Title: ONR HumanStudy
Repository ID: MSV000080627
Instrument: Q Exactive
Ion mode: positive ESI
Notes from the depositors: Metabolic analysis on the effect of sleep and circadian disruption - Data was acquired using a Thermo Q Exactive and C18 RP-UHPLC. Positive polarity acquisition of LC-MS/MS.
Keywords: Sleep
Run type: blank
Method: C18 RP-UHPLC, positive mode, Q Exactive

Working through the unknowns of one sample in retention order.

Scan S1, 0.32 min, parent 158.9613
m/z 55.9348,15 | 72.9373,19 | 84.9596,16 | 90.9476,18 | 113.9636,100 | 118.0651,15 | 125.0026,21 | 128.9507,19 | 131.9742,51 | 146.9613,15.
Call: Reads as inorganic or metal-containing ion. Estimated probability 0.80.

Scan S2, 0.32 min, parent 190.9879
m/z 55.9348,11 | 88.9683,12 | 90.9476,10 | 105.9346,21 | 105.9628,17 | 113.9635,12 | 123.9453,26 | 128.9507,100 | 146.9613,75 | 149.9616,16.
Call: Reads as inorganic or metal-containing ion. Estimated probability 0.80.

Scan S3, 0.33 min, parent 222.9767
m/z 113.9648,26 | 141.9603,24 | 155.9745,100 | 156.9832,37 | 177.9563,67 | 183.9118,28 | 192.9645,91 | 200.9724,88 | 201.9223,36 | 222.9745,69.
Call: Reads as inorganic or metal-containing ion. Estimated probability 0.80.

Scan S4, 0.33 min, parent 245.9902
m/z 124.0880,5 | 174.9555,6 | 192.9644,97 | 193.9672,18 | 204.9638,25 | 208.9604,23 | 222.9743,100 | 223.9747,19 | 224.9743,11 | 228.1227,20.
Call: Reads as inorganic or metal-containing ion. Estimated probability 0.80.

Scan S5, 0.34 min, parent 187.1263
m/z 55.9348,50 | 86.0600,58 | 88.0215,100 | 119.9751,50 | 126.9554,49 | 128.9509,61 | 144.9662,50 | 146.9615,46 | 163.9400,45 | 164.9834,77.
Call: Reads as inorganic or metal-containing ion. This scan alone may not settle the call. Estimated probability 0.78.

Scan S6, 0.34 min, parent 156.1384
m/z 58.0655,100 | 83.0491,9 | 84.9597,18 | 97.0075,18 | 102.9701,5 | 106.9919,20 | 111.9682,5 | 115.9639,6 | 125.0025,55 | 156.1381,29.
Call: Likely formula C9H17NO ([M+H]+, ion C9H18NO+).

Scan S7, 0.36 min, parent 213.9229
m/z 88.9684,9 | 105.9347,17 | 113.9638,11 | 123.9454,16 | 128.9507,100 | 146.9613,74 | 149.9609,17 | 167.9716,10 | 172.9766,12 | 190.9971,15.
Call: Reads as inorganic or metal-containing ion. Estimated probability 0.80.

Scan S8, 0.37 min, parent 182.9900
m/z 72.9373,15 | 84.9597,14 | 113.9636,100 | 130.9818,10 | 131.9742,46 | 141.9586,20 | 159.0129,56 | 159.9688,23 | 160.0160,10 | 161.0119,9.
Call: Reads as inorganic or metal-containing ion. Estimated probability 0.80.

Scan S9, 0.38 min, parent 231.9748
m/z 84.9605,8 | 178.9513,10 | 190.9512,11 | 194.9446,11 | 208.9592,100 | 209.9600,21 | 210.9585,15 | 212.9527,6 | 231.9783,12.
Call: Reads as inorganic or metal-containing ion. Estimated probability 0.80.

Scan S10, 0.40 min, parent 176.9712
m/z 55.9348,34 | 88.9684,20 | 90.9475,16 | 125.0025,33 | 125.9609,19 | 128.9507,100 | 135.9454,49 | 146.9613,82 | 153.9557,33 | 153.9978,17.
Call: Reads as inorganic or metal-containing ion. Estimated probability 0.80.

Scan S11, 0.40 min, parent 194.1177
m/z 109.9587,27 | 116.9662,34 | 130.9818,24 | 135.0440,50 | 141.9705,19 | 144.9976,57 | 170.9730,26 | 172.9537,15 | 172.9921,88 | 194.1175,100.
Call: Tentative composition C11H16NO2+. This scan alone may not settle the call. Some main peaks are unassigned, so the spectrum may be mixed.

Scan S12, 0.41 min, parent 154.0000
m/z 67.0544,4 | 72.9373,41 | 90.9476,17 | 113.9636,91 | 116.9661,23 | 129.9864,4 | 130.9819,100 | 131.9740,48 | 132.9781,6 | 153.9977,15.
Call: Reads as inorganic or metal-containing ion. Estimated probability 0.80.

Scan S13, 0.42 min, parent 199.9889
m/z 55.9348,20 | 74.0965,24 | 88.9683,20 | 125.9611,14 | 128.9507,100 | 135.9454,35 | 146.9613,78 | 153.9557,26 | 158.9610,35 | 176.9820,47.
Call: Reads as inorganic or metal-containing ion. Estimated probability 0.80.

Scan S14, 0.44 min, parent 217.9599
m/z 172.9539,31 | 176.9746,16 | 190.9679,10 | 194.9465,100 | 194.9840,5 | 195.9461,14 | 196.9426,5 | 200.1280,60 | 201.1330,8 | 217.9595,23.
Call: Reads as inorganic or metal-containing ion. Estimated probability 0.80.

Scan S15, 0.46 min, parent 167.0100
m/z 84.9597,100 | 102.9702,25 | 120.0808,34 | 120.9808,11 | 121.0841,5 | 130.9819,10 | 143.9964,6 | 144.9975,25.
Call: Reads as inorganic or metal-containing ion. This scan alone may not settle the call. Estimated probability 0.78.

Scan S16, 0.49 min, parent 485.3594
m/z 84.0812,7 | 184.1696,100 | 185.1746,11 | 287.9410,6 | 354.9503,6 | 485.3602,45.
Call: Tentative composition C26H49N2O6+. Estimated probability 0.50.
Annotated peaks: 84.0812: C5H10N+; 184.1696: C11H22NO+; 485.3602: C26H49N2O6+ (precursor)
Candidates for C26H48N2O6 [M+H]+, with the chance of each: 0.16 CC1(C)CC(O)CC(C)(C)N1CCOC(=O)CCC(=O)OCCN1C(C)(C)CC(O)CC1(C)C (in silico); 0.84 other

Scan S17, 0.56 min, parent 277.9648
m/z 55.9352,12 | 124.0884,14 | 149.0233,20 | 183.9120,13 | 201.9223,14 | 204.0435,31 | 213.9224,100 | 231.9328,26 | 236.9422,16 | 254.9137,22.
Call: Reads as inorganic or metal-containing ion. Estimated probability 0.80.

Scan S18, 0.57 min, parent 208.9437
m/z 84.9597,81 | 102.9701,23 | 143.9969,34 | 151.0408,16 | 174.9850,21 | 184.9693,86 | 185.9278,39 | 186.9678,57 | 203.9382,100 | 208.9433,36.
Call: Reads as inorganic or metal-containing ion. Estimated probability 0.80.

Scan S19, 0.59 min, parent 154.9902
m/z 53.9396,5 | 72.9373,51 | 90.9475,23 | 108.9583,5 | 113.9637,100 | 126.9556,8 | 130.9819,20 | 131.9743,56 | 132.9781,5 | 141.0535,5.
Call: Reads as inorganic or metal-containing ion. Estimated probability 0.80.

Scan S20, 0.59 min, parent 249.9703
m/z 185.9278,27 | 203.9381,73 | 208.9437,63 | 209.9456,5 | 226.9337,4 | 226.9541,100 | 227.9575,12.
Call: Reads as inorganic or metal-containing ion. Estimated probability 0.80.

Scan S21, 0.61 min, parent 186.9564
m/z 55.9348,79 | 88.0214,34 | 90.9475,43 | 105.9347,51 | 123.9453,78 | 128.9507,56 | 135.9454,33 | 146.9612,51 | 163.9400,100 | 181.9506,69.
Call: Reads as inorganic or metal-containing ion. Estimated probability 0.80.

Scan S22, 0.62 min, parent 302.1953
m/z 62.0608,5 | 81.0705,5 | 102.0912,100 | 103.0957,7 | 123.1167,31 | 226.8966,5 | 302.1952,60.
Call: [M+H]+ of C15H27NO5; best candidate, uncertain: CC1(C)CC(OC(=O)CCC(=O)O)CC(C)(C)N1CCO. Estimated probability 0.65.
Annotated peaks: 62.0608: C2H8NO+; 81.0705: C6H9+; 102.0912: C5H12NO+; 123.1167: C9H15+; 302.1952: C15H28NO5+ (precursor)
Candidates for C15H27NO5 [M+H]+, with the chance of each: 0.65 CC1(C)CC(OC(=O)CCC(=O)O)CC(C)(C)N1CCO; 0.05 CC1(C)CC(O)CC(C)(C)N1CCOC(=O)CCC(=O)O; 0.04 CCON1C(C)(C)CC(OC(=O)CCC(=O)O)CC1(C)C; 0.03 CC(O)N1C(C)(C)CC(OC(=O)CCC(=O)O)CC1(C)C; 0.23 other

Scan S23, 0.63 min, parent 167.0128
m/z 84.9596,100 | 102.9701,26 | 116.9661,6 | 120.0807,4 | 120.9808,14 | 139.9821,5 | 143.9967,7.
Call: Reads as inorganic or metal-containing ion. Estimated probability 0.80.

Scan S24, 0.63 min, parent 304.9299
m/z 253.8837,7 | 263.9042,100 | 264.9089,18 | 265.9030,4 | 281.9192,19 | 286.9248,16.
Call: Reads as inorganic or metal-containing ion. Estimated probability 0.80.

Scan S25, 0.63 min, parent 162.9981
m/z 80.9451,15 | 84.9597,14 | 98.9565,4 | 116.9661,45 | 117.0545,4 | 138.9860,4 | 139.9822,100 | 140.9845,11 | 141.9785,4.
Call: Reads as inorganic or metal-containing ion. Estimated probability 0.80.

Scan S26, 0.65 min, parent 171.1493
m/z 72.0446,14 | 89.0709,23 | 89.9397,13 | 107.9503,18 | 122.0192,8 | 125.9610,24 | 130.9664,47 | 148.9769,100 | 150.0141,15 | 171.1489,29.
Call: Tentative composition C9H19N2O+. Some main peaks are unassigned, so the spectrum may be mixed.

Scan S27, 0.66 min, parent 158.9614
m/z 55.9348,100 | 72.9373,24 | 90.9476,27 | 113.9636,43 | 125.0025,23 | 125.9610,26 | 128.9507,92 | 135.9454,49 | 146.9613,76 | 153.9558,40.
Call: Reads as inorganic or metal-containing ion. Estimated probability 0.80.

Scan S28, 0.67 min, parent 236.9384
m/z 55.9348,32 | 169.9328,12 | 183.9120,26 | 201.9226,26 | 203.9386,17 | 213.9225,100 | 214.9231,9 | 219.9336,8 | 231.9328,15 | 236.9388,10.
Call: Reads as inorganic or metal-containing ion. Estimated probability 0.80.

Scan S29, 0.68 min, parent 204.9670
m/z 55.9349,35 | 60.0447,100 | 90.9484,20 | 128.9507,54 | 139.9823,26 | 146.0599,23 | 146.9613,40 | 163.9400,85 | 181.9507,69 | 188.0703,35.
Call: Reads as inorganic or metal-containing ion. Estimated probability 0.80.

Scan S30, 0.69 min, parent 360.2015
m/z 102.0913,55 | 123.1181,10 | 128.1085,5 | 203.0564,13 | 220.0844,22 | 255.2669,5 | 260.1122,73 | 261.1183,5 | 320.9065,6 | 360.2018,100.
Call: Tentative composition C17H30NO7+. This scan alone may not settle the call. Estimated probability 0.76.
Annotated peaks: 102.0913: C5H12NO+; 123.1181: C9H15+; 128.1085: C7H14NO+; 203.0564: C8H11O6+; 260.1122: C11H18NO6+; 360.2018: C17H30NO7+ (precursor)
